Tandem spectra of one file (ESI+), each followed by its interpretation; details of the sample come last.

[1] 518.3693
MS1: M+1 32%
81.071:12.6[C6H9+]  84.081:10.3  91.058:10.2  123.117:16.5[C9H15+]  159.065:100.0[C7H11O4+]  167.056:17.3[C5H11O6+]  202.108:24.7[C9H16NO4+]  299.062:40.9  344.977:10.6  381.300:46.9[C23H41O4+]
Interpretation: Ion formula C27H52NO8+; adduct and structure open. A better scan would help confirm this. tR 101 s. Collision energy 35.

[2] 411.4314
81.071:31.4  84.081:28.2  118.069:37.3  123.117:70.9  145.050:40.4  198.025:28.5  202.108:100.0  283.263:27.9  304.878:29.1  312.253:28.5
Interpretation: By mass alone: 123.117 C9H15+, 84.081 C5H10N+, 81.071 C6H9+. Often a marker: 84.081 (lysine or pipecolate immonium); isomers are possible. tR 102 s. Collision energy 35.

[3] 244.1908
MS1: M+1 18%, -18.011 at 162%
81.071:57.8[C6H9+]  84.081:55.0  95.086:54.9[C7H11+]  97.102:46.0[C7H13+]  102.092:95.9  123.117:52.1[C9H15+]  126.055:52.9  145.050:64.6  163.148:77.0[C12H19+ loss of CH7NO3]  202.108:100.0
Interpretation: Ion formula C13H26NO3+; adduct and structure open. tR 103 s. Collision energy 35.

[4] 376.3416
57.071:24.0[C4H9+]  81.071:50.4[C6H9+]  84.081:28.5  102.092:45.8  123.117:78.2[C9H15+]  143.094:30.9  145.050:45.5  202.108:100.0  311.295:25.1[C20H39O2+ loss of CH7NO2]  341.306:24.0[C21H41O3+ loss of H2O + NH3]
Interpretation: Ion formula C21H46NO4+; adduct and structure open. The spectrum may be mixed. tR 103 s. Collision energy 35.

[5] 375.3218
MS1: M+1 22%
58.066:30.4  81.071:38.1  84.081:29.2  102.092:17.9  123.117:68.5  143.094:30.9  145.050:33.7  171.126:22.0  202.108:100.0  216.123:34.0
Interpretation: Ranked ion formulas (unconfirmed): C20H43N2O4+ (68% of fragment height). Under C20H43N2O4+: fragment formulas: 202.108 C9H16NO4+, 145.050 C6H9O4+, 123.117 C9H15+, 102.092 C5H12NO+, 84.081 C5H10N+, 81.071 C6H9+, 58.066 C3H8N+. tR 104 s. Collision energy 35.

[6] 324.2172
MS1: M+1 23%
58.066:13.3[C3H8N+]  81.071:34.2[C6H9+]  84.081:22.0[C5H10N+]  102.092:23.9[C5H12NO+]  120.058:14.9[C8H8O+•]  123.117:56.7[C9H15+]  143.094:37.1  145.050:36.3[C6H9O4+]  149.024:46.4[C8H5O3+]  202.108:100.0[C9H16NO4+]
Interpretation: Best ion formula, uncertain: C18H30NO4+. tR 104 s. Collision energy 35.

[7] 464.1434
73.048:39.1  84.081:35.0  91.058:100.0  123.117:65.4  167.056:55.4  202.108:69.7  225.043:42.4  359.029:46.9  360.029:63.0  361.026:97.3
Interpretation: By mass alone: 123.117 C9H15+, 84.081 C5H10N+. Often a marker: 84.081 (lysine or pipecolate immonium); isomers are possible. The spectrum may be mixed. tR 106 s. Collision energy 35.

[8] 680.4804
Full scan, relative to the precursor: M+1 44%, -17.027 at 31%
57.071:8.5[C4H9+]  327.078:30.4[C18H16O4P+]  383.141:54.3[C22H24O4P+]  439.204:73.7[C26H32O4P+]  440.207:10.1  495.266:100.0[C30H40O4P+]  496.270:14.4  551.329:38.4[C34H48O4P+]  552.332:7.6  607.391:18.3[C38H56O4P+ loss of C4H11N]
Interpretation: [M+NH4]+ of C42H63O4P, probably Tris(2,4-di-tert-butylphenyl)phosphate, CC(C)(C)c1ccc(OP(=O)(Oc2ccc(C(C)(C)C)cc2C(C)(C)C)Oc2ccc(C(C)(C)C)cc2C(C)(C)C)c(C(C)(C)C)c1. Likely class: Organic phosphoric acids and derivatives. tR 106 s. Collision energy 35.
Chance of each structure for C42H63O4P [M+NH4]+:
84% Tris(2,4-di-tert-butylphenyl)phosphate, CC(C)(C)c1ccc(OP(=O)(Oc2ccc(C(C)(C)C)cc2C(C)(C)C)Oc2ccc(C(C)(C)C)cc2C(C)(C)C)c(C(C)(C)C)c1
16% not listed

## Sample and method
Organism: Bacteroides fragilis
MS platform: Thermo Q-Exactive HF
Study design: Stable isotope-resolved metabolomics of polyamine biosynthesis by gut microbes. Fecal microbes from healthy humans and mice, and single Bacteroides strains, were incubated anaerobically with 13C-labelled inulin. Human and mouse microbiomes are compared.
Material: microbial cells
Method: HILIC-HRMS
Time: 24 h
Treatment: 13C-labelled inulin tracer
Strain: ATCC 25285
Dataset: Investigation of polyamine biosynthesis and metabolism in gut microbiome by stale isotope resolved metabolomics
